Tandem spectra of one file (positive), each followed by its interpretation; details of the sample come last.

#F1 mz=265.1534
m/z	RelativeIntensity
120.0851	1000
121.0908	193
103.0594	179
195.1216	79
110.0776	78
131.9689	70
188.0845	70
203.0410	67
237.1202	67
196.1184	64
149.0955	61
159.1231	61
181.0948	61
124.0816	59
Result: Tentative composition C14H21N2O3+. Much of the strong signal is not assigned to this ion. It comes off at 1.2 min.

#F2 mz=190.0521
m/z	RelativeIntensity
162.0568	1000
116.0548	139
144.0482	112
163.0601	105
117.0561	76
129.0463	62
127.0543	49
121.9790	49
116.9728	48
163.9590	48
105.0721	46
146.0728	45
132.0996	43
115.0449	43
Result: Tentative composition C7H12NO3S+. This spectrum alone may not be enough to confirm it. It comes off at 1.3 min.

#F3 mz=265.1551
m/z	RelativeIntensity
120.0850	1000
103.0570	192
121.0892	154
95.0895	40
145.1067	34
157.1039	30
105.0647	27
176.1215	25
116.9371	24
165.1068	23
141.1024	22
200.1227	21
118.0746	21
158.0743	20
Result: Composition C14H21N2O3+; not identified further. This scan alone may not settle the call. Much of the strong signal is not assigned to this ion. It comes off at 1.6 min.

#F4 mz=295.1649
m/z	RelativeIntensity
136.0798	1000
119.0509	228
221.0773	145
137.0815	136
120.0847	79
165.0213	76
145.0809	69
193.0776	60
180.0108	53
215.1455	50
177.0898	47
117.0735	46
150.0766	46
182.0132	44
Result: Composition C15H23N2O4+; not identified further. Much of the strong signal is not assigned to this ion. It comes off at 1.6 min.

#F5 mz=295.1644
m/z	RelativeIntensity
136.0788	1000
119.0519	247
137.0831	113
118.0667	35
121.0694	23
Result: Composition C15H23N2O4+; not identified further. This scan alone may not settle the call. Much of the strong signal is not assigned to this ion. It comes off at 2.1 min.

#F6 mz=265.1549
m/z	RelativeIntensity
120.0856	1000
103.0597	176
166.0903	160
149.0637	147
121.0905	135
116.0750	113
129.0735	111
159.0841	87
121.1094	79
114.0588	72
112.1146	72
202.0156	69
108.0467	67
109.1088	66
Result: Ion C14H21N2O3+, likely [M+H]+ of C14H20N2O3; structure open. Much of the strong signal is not assigned to this ion. It comes off at 2.1 min.

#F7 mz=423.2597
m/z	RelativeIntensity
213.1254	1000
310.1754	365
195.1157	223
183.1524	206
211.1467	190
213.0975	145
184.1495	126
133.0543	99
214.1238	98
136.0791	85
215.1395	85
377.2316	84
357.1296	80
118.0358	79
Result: Tentative composition C21H35N4O5+. This scan alone may not settle the call. It comes off at 2.2 min.

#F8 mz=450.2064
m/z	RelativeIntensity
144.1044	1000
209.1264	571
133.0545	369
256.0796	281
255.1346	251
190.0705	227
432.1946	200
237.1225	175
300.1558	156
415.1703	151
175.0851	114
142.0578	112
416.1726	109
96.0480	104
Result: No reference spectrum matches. No formula scored well. Neutral losses: H2O + NH3 to 415.1703. It comes off at 2.3 min.

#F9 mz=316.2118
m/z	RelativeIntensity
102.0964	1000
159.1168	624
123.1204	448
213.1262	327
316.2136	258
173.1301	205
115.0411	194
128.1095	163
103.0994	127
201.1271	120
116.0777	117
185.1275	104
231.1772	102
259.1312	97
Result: Tentative composition C16H30NO5+. This scan alone may not settle the call. Much of the strong signal is not assigned to this ion. It comes off at 2.3 min.

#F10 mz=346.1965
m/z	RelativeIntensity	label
187.1086	1000	C8H15N2O3+
201.1249	497	C9H17N2O3+
142.0886	409
169.0986	287	C8H13N2O2+
152.0733	248
188.1123	234
190.0740	227	C10H10N2O2+•
186.1283	202	C13H16N+
127.0916	180
212.0954	167	C13H12N2O+•
141.1049	158
215.1062	136	C12H13N3O+•
166.0855	126
200.1373	125
Result: Tentative composition C15H28N3O6+. This scan alone may not settle the call. It comes off at 2.4 min.
Chance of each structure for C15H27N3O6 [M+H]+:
0.10 Leu-Asp-Val, CC(C)CC(N)C(=O)NC(CC(=O)O)C(=O)NC(C(=O)O)C(C)C
0.05 Val-Asp-Ile, CCC(C)C(NC(=O)C(CC(=O)O)NC(=O)C(N)C(C)C)C(=O)O
0.04 Ile-Asp-Val, CCC(C)C(N)C(=O)NC(CC(=O)O)C(=O)NC(C(=O)O)C(C)C
0.03 Val-Asp-Leu, CC(C)CC(NC(=O)C(CC(=O)O)NC(=O)C(N)C(C)C)C(=O)O
0.03 Asp-Val-Leu, CC(C)CC(NC(=O)C(NC(=O)C(N)CC(=O)O)C(C)C)C(=O)O
0.75 other

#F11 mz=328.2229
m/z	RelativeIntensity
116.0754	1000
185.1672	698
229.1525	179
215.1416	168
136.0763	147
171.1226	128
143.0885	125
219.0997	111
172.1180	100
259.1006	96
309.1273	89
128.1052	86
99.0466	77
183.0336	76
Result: Ion C16H30N3O4+, likely [M+H]+ of C16H29N3O4; structure open. Much of the strong signal is not assigned to this ion. It comes off at 2.4 min.

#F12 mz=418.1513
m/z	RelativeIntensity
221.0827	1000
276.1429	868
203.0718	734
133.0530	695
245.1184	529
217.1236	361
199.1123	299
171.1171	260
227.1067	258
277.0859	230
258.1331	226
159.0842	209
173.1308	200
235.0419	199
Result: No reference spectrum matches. No formula scored well. Low-mass fragments fit 171.1171 C13H15+. It comes off at 2.4 min.

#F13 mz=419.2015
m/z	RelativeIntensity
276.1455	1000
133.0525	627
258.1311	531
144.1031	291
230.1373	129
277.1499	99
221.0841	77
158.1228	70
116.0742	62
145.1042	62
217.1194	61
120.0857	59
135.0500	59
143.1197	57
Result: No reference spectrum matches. No formula scored well. Low-mass fragments fit 144.1031 C7H14NO2+, 143.1197 C7H15N2O+. It comes off at 2.5 min.

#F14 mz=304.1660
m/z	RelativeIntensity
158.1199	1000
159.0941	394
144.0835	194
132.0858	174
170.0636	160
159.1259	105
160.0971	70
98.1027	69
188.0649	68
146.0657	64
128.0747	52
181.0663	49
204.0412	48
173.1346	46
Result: Tentative composition C16H22N3O3+. This scan alone may not settle the call. Much of the strong signal is not assigned to this ion. It comes off at 2.5 min.

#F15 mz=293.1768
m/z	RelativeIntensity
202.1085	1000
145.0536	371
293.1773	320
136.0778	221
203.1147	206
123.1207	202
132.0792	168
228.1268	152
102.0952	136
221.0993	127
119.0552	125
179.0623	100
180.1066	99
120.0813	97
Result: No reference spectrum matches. No formula scored well. Low-mass fragments fit 120.0813 C8H10N+. It comes off at 2.6 min.

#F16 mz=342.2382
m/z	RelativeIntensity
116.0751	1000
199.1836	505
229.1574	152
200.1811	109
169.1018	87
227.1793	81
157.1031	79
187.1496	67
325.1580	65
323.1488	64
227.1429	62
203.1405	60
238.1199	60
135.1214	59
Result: Ion C17H32N3O4+, likely [M+H]+ of C17H31N3O4; structure open. Much of the strong signal is not assigned to this ion. It comes off at 2.6 min.

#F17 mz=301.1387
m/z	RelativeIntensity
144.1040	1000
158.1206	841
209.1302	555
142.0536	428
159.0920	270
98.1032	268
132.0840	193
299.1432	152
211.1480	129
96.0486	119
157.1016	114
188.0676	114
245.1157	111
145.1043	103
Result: Tentative composition C13H21N2O6+. Much of the strong signal is not assigned to this ion. It comes off at 2.6 min.

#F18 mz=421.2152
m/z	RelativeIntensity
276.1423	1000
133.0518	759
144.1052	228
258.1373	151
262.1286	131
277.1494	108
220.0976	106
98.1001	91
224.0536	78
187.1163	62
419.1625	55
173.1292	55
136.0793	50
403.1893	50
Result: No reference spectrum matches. Tentative formulas, best first: C22H33N2O4S+ (score 0.13, explains 76%). It comes off at 2.6 min.

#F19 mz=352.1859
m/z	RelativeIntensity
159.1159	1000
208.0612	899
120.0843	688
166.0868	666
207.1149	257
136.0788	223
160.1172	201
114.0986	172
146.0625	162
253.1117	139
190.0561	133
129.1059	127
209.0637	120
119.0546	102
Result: Ion C17H26N3O5+, likely [M+H]+ of C17H25N3O5; structure open. It comes off at 2.7 min.

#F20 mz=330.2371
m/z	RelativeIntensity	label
237.1352	1000
171.1500	599	C9H19N2O+
166.0632	568	C9H10O3+•
173.1304	502	C8H17N2O2+
261.1360	343
220.1092	321
209.1374	273
110.0776	270
213.1234	264	C10H17N2O3+
186.1109	217
138.0672	215	C6H8N3O+
251.1499	210
116.0763	209
233.1419	198	C14H19NO2+•
Result: Ion C16H32N3O4+, likely [M+H]+ of C16H31N3O4; structure open. This scan alone may not settle the call. It comes off at 2.7 min.

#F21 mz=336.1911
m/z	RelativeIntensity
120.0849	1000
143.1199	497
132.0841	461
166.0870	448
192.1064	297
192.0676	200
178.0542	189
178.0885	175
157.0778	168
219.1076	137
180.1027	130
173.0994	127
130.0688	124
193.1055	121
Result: Tentative composition C17H26N3O4+. Much of the strong signal is not assigned to this ion. It comes off at 2.7 min.

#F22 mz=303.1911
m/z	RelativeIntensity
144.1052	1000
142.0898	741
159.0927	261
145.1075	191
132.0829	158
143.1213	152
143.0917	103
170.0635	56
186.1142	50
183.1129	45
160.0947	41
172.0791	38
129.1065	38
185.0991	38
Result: Tentative composition C14H27N2O5+. This scan alone may not settle the call. Much of the strong signal is not assigned to this ion. It comes off at 2.7 min.

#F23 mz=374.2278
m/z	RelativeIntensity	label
158.1203	1000
197.1301	525	C10H17N2O2+
196.1463	482	C10H18N3O+
215.1407	405	C10H19N2O3+
129.0700	243	C10H9+
169.1355	157	C9H17N2O+
214.1581	134
243.0909	132
216.1441	113
116.0769	69
152.1093	64
170.1196	62	C9H16NO2+
139.0818	55
132.1045	54
Result: Ion C17H32N3O6+, likely [M+H]+ of C17H31N3O6; structure open. It comes off at 2.7 min.

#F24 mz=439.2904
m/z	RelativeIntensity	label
213.1239	1000	C10H17N2O3+
116.0750	120
214.1266	114
199.1814	77	C11H23N2O+
266.0792	49
186.1264	30
164.0369	25
228.1336	24
Result: [M+H]+ of C22H38N4O5; a weak lead is CCC(C)C(N)C(=O)NC(CC(C)C)C(=O)N1CCCC1C(=O)N1CCCC1C(=O)O or something close to it. Class: Polypeptides. It comes off at 2.8 min.
Chance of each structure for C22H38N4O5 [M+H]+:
0.15 CCC(C)C(N)C(=O)NC(CC(C)C)C(=O)N1CCCC1C(=O)N1CCCC1C(=O)O
0.06 CCC(C)C(NC(=O)C(N)CC(C)C)C(=O)N1CCCC1C(=O)N1CCCC1C(=O)O (in silico)
0.05 CC(C)CC(N)C(=O)NC(CC(C)C)C(=O)N1CCCC1C(=O)N1CCCC1C(=O)O (in silico)
0.04 CCC(C)C(N)C(=O)NC(C(=O)N1CCCC1C(=O)N1CCCC1C(=O)O)C(C)CC (in silico)
0.70 other

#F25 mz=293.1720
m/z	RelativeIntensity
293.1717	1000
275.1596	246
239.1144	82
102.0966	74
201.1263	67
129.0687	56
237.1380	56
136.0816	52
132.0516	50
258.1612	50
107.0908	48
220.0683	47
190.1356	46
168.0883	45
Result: Tentative composition C15H26NaO4+. This scan alone may not settle the call. It comes off at 2.8 min.

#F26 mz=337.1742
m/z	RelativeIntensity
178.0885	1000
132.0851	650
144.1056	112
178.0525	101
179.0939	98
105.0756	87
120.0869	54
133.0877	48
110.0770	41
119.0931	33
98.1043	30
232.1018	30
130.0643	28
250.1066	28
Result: Composition C17H25N2O5+; not identified further. This scan alone may not settle the call. Much of the strong signal is not assigned to this ion. It comes off at 2.8 min.

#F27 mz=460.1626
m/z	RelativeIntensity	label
221.0816	1000	C12H13O4+
203.0719	540	C12H11O3+
217.1237	466	C14H17O2+
130.0529	433
199.1124	418	C14H15O+
245.1175	403	C15H17O3+
235.0423	295	C12H11O3S+
277.0914	292
175.0773	260	C11H11O2+
171.1182	244	C13H15+
159.0861	176
131.0901	166	C7H15S+
313.1068	154	C18H17O5+
147.0840	145	C7H15OS+
Result: Tentative composition C20H30NO9S+. It comes off at 2.8 min.

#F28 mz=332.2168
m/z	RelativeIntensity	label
173.1302	1000	C8H17N2O2+
128.1109	196
174.1367	125
178.0525	95
157.0790	77
166.0515	70	C8H8NO3+
185.0734	66
237.1370	60
219.1356	57	C9H19N2O4+
110.0762	55
199.1798	54
105.0722	54
278.0997	50
130.0691	45
Result: Ion C15H30N3O5+, likely [M+H]+ of C15H29N3O5; structure open. Class: Carboxylic acids and derivatives. It comes off at 2.9 min.
Chance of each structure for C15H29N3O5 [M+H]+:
0.15 Ser-Leu-Leu, CC(C)CC(NC(=O)C(CC(C)C)NC(=O)C(N)CO)C(=O)O
0.12 Ser-Ile-Ile, CCC(C)C(NC(=O)C(NC(=O)C(N)CO)C(C)CC)C(=O)O
0.07 Thr-Val-Leu, CC(C)CC(NC(=O)C(NC(=O)C(N)C(C)O)C(C)C)C(=O)O
0.07 Ser-Leu-Ile, CCC(C)C(NC(=O)C(CC(C)C)NC(=O)C(N)CO)C(=O)O
0.06 Ser-Ile-Leu, CCC(C)C(NC(=O)C(N)CO)C(=O)NC(CC(C)C)C(=O)O
0.53 other

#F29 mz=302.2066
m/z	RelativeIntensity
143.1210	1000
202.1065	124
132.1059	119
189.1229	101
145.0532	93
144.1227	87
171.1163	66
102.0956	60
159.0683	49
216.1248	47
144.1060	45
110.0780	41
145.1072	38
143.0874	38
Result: Composition C14H28N3O4+; not identified further. This scan alone may not settle the call. Much of the strong signal is not assigned to this ion. It comes off at 2.9 min.

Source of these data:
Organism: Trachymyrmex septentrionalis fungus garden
MS platform: maXis
Material: fungus garden
Extract: dichloromethane:methanol 2:1
Time: day 2
Treatment: Trichoderma sp. JKS1884
Project: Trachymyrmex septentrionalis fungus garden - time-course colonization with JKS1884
